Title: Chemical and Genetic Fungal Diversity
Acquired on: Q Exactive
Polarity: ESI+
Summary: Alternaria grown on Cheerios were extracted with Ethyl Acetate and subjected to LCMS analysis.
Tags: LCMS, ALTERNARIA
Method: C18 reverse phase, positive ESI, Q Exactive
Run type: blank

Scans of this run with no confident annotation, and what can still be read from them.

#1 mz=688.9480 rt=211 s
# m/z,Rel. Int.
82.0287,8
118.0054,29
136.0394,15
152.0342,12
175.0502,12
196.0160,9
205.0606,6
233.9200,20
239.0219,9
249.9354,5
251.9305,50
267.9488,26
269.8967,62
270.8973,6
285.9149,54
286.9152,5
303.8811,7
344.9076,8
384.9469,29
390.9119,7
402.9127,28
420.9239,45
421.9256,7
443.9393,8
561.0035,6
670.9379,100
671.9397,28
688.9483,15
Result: Likely inorganic or metal-containing ion. Estimated probability 0.65.

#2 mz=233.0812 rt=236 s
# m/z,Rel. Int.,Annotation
69.0700,3,
81.0700,3,
95.0855,4,
113.9637,5,
119.0854,4,
129.0698,4,
131.9742,3,
133.1013,4,
151.0735,3,
158.0722,3,
161.0596,3,
161.0960,19,C11H13O+
174.0674,11,C11H10O2+•
175.0752,32,C11H11O2+
175.1481,3,
177.0546,7,C10H9O3+
179.1063,3,
185.0597,15,C12H9O2+
189.0908,35,C12H13O2+
189.1261,3,
191.0701,32,C11H11O3+
195.0649,3,
207.0647,5,C11H11O4+
207.1133,3,
217.0858,100,
217.1212,4,
217.1559,3,
218.0891,7,
Result: Ion formula probably C13H13O4+. Estimated probability 0.76.

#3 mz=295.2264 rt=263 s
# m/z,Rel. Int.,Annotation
67.0543,42,C5H7+
69.0700,28,C5H9+
71.0855,31,C5H11+
79.0542,26,C6H7+
81.0698,60,C6H9+
83.0856,24,C6H11+
93.0698,46,C7H9+
95.0855,56,C7H11+
99.0804,33,C6H11O+
105.0699,27,C8H9+
107.0854,38,C8H11+
109.1012,38,C8H13+
119.0854,27,C9H11+
121.1012,36,C9H13+
133.1012,26,C10H13+
135.1168,35,C10H15+
147.1169,27,C11H15+
151.1117,30,C10H15O+
161.1328,22,C12H17+
179.1427,30,C12H19O+
203.1067,23,
217.0861,27,
241.0858,51,
259.0963,72,
276.2034,37,
277.1046,38,
277.2161,100,C18H29O2+
295.2308,23,
Result: Ion C18H31O3+, likely [M+H]+ of C18H30O3; structure open. Estimated probability 0.85.

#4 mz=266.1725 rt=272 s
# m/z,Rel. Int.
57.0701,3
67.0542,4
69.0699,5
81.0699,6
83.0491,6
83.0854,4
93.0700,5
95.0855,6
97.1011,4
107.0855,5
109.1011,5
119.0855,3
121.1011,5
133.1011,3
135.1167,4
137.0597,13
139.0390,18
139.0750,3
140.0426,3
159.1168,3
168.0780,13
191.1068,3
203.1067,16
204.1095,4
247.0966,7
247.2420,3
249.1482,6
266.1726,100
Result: By mass alone: 109.1011 C8H13+, 97.1011 C7H13+, 95.0855 C7H11+, 83.0854 C6H11+, 83.0491 C5H7O+, 81.0699 C6H9+, 69.0699 C5H9+, 67.0542 C5H7+, 57.0701 C4H9+. No confident formula. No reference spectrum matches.

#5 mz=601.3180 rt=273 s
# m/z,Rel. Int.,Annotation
151.0731,2,
163.0725,44,C8H12NaO2+
165.0880,8,C8H14NaO2+
173.0594,5,C11H9O2+
177.0552,2,
177.0882,94,C9H14NaO2+
178.0908,3,
193.0834,3,
195.0992,11,C9H16NaO3+
207.0988,100,C10H16NaO3+
208.1023,5,
209.1146,5,C10H18NaO3+
223.1301,5,C11H20NaO3+
225.1094,12,C10H18NaO4+
237.1087,3,
239.1248,20,C11H20NaO4+
253.1407,12,C12H22NaO4+
269.1355,14,C12H22NaO5+
283.1511,36,C13H24NaO5+
301.1620,9,C13H26NaO6+
315.1788,3,
475.2285,2,
477.2447,2,
Result: Ion C28H50NaO12+, likely [M+Na]+ of C28H50O12; structure open. This ion alone may not settle the call. Estimated probability 0.72.

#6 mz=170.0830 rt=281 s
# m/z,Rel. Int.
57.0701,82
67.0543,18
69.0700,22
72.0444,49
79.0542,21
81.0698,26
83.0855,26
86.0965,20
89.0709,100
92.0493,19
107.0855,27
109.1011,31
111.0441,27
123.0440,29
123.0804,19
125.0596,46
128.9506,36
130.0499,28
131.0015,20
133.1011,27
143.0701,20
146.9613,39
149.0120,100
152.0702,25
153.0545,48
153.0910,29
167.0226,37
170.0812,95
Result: By mass alone: 153.0545 C8H9O3+, 130.0499 C5H8NO3+, 125.0596 C7H9O2+, 123.0804 C8H11O+, 123.0440 C7H7O2+, 111.0441 C6H7O2+, 107.0855 C8H11+, 92.0493 C6H6N+, 83.0855 C6H11+, 81.0698 C6H9+, 79.0542 C6H7+, 72.0444 C3H6NO+, 69.0700 C5H9+, 67.0543 C5H7+, 57.0701 C4H9+. No confident formula. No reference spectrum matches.

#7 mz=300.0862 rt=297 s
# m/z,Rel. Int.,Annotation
57.0702,7,
62.0603,17,
67.0544,4,
69.0700,7,
71.0856,6,
81.0699,9,C6H9+
83.0855,7,
95.0855,10,
97.1013,7,
107.0858,3,
109.1012,8,
121.1015,4,
123.1167,4,
132.0448,4,C8H6NO+
133.1013,4,
135.0809,5,
147.0439,4,
150.0551,8,C8H8NO2+
163.0726,40,
177.0883,12,
195.0997,3,
207.0989,6,
225.1097,4,
231.0653,7,C13H11O4+
259.0600,24,C14H11O5+
282.0760,100,C16H12NO4+
283.0799,10,
300.0872,49,precursor
Result: Ion formula probably C16H14NO5+. Estimated probability 0.55.

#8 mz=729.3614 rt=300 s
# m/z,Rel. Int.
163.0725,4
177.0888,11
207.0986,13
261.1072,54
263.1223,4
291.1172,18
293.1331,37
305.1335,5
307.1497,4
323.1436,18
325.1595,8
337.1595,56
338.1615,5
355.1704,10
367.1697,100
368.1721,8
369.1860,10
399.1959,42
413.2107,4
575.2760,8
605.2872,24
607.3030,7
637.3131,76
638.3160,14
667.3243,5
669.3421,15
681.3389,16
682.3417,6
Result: Precursor loses C2H4O2 to 669.3421. No confident formula. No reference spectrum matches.

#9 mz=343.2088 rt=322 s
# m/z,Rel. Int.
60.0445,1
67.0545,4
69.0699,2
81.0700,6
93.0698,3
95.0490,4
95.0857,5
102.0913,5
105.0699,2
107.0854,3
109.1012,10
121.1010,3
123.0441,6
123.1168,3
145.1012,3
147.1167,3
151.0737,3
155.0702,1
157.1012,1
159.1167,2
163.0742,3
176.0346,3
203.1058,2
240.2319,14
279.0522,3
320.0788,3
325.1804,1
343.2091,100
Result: By mass alone: 159.1167 C12H15+, 157.1012 C12H13+, 147.1167 C11H15+, 145.1012 C11H13+, 123.1168 C9H15+, 123.0441 C7H7O2+, 121.1010 C9H13+, 109.1012 C8H13+, 107.0854 C8H11+, 105.0699 C8H9+, 102.0913 C5H12NO+, 95.0857 C7H11+, 95.0490 C6H7O+, 93.0698 C7H9+, 81.0700 C6H9+, 69.0699 C5H9+, 67.0545 C5H7+, 60.0445 C2H6NO+. No confident formula. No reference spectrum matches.

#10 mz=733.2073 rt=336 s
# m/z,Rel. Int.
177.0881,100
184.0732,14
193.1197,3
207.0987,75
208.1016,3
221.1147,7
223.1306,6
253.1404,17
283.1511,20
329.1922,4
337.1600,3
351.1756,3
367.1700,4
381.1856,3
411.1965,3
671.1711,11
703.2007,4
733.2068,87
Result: Tentative formulas, best first: C40H38NaO10S+, score 0.20. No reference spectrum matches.

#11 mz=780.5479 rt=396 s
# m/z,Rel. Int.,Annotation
57.0702,4,C4H9+
60.0810,2,
86.0964,16,C5H12N+
87.0440,2,
89.0597,7,
124.9998,4,
133.0860,5,
146.9817,16,C2H5NaO4P+
184.0733,100,
185.0767,3,
597.4843,6,
721.4758,5,C39H71NaO8P+
780.5513,7,precursor
Result: Ion formula probably C42H80NNaO8P+. This scan alone may not settle the call. Estimated probability 0.85.

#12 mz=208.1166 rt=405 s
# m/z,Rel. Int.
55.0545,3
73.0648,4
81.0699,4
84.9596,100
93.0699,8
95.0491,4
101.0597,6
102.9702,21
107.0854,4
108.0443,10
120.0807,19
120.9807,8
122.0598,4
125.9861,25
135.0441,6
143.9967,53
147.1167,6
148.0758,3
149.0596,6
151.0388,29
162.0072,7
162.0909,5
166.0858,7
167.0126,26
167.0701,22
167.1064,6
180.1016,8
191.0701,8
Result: By mass alone: 147.1167 C11H15+, 120.0807 C8H10N+, 101.0597 C5H9O2+, 93.0699 C7H9+. Commonly read as 120.0807 (phenylalanine immonium), though other structures fit. No confident formula. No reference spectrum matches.

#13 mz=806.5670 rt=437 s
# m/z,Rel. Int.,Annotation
67.0543,9,C5H7+
69.0699,6,C5H9+
71.0729,4,
79.0542,2,
81.0699,12,C6H9+
83.0855,5,C6H11+
86.0964,44,C5H12N+
93.0697,4,
95.0855,10,C7H11+
97.1012,3,
107.0854,2,
109.1011,5,C8H13+
121.1014,4,
123.1168,2,
135.1167,3,
146.9817,100,C2H5NaO4P+
184.0730,4,
188.0081,4,C4H8NNaO4P+
601.5184,10,
602.5236,2,
623.4996,28,
624.5027,8,
747.4919,16,C41H73NaO8P+
748.4958,5,
806.5654,19,precursor
Result: Ion C44H82NNaO8P+, likely [M+Na]+ of C44H82NO8P; structure open. Likely class: Glycerophospholipids. Estimated probability 0.84.

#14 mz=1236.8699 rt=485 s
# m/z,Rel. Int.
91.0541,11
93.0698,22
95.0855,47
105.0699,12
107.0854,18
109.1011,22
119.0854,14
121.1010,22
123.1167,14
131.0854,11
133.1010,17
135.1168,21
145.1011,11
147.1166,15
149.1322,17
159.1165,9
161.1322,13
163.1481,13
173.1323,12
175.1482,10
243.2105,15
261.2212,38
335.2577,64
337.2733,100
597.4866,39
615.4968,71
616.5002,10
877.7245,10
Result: By mass alone: 173.1323 C13H17+, 163.1481 C12H19+, 161.1322 C12H17+, 159.1165 C12H15+, 149.1322 C11H17+, 147.1166 C11H15+, 145.1011 C11H13+, 135.1168 C10H15+, 133.1010 C10H13+, 131.0854 C10H11+, 123.1167 C9H15+, 121.1010 C9H13+, 119.0854 C9H11+, 109.1011 C8H13+, 107.0854 C8H11+, 105.0699 C8H9+, 95.0855 C7H11+, 93.0698 C7H9+, 91.0541 C7H7+. No confident formula. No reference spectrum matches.

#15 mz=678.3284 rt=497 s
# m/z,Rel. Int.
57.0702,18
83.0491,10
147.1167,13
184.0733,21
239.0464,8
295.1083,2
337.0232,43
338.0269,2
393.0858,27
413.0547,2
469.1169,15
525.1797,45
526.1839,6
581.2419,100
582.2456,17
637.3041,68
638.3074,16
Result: By mass alone: 147.1167 C11H15+, 83.0491 C5H7O+, 57.0702 C4H9+. No confident formula. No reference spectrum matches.

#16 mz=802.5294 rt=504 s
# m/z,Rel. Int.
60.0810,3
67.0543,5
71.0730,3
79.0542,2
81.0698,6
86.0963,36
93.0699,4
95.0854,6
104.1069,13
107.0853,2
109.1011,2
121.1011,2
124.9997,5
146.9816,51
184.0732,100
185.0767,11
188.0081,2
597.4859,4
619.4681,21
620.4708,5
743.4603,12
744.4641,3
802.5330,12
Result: By mass alone: 104.1069 C5H14NO+, 95.0854 C7H11+, 86.0963 C5H12N+, 81.0698 C6H9+. No confident formula. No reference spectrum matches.

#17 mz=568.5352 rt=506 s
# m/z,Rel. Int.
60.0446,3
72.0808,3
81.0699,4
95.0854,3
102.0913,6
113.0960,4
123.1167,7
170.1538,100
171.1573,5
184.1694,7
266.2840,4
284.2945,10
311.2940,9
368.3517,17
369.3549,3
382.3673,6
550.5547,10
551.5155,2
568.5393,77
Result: By mass alone: 170.1538 C10H20NO+, 123.1167 C9H15+, 102.0913 C5H12NO+. No confident formula. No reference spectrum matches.

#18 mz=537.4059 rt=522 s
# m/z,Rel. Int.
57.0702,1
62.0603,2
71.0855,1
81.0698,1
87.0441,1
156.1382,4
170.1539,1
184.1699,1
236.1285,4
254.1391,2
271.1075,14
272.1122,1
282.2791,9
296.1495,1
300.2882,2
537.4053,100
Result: By mass alone: 170.1539 C10H20NO+, 156.1382 C9H18NO+, 87.0441 C4H7O2+, 81.0698 C6H9+, 71.0855 C5H11+, 62.0603 C2H8NO+. No confident formula. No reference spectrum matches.

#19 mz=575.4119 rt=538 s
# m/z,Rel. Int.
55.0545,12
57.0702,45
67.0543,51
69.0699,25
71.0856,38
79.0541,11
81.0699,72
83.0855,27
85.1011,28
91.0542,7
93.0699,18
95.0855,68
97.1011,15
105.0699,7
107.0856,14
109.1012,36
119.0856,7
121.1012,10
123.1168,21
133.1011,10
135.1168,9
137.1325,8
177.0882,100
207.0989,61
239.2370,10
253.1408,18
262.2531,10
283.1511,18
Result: By mass alone: 137.1325 C10H17+, 135.1168 C10H15+, 133.1011 C10H13+, 123.1168 C9H15+, 121.1012 C9H13+, 119.0856 C9H11+, 109.1012 C8H13+, 107.0856 C8H11+, 105.0699 C8H9+, 97.1011 C7H13+, 95.0855 C7H11+, 93.0699 C7H9+, 91.0542 C7H7+, 85.1011 C6H13+, 83.0855 C6H11+, 81.0699 C6H9+, 79.0541 C6H7+, 71.0856 C5H11+, 69.0699 C5H9+, 67.0543 C5H7+, 57.0702 C4H9+, 55.0545 C4H7+. No confident formula. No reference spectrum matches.
